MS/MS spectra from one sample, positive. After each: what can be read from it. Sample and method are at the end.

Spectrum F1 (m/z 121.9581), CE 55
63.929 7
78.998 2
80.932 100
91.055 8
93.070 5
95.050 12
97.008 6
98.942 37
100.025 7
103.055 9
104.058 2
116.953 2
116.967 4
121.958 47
No confident formula. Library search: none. The spectrum may be mixed. Observed at 17.1 min.

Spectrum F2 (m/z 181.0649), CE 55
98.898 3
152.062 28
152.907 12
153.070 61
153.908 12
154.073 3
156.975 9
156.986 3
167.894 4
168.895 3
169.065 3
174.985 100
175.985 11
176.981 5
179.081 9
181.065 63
Likely formula C13H8O ([M+H]+, ion C13H9O+). Observed at 17.1 min.

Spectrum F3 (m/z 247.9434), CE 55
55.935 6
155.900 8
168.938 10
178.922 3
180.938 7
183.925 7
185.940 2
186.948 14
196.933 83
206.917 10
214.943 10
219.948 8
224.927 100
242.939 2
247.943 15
Likely inorganic or metal-containing ion. Observed at 17.1 min.

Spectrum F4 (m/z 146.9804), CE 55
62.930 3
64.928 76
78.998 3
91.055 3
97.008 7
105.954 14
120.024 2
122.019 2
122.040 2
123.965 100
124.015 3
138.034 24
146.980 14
Likely inorganic or metal-containing ion. Observed at 17.1 min.

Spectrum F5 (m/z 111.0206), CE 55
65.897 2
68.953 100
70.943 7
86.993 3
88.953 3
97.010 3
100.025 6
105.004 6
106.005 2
Likely inorganic or metal-containing ion. The spectrum may be mixed. Observed at 17.1 min.

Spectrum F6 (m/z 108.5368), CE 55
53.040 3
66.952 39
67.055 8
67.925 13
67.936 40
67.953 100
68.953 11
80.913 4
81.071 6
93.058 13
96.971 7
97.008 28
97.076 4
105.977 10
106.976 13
Likely inorganic or metal-containing ion. The spectrum may be mixed. Observed at 17.1 min.

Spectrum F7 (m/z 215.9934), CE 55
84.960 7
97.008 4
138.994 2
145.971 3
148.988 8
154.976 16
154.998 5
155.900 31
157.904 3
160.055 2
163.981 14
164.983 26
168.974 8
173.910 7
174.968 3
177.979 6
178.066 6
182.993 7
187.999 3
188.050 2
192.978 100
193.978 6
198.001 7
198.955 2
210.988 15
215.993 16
Likely inorganic or metal-containing ion. Observed at 17.1 min.

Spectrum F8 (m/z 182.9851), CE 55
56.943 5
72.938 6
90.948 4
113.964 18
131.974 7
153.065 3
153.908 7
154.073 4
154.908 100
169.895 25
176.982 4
Likely inorganic or metal-containing ion. The spectrum may be mixed. Observed at 17.1 min.

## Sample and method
Species: Bacteroides thetaiotaomicron
Instrument: Thermo Q-Exactive HF
Study design: Stable isotope-resolved metabolomics of polyamine biosynthesis by gut microbes. Fecal microbes from healthy humans and mice, and single Bacteroides strains, were incubated anaerobically with 13C-labelled inulin. Human and mouse microbiomes are compared.
Treatment: 13C-labelled inulin tracer
Time: 24 h
Strain: ATCC 29148
Method: Fmoc-derivatization-LC-HRMS
Material: microbial cells
Dataset: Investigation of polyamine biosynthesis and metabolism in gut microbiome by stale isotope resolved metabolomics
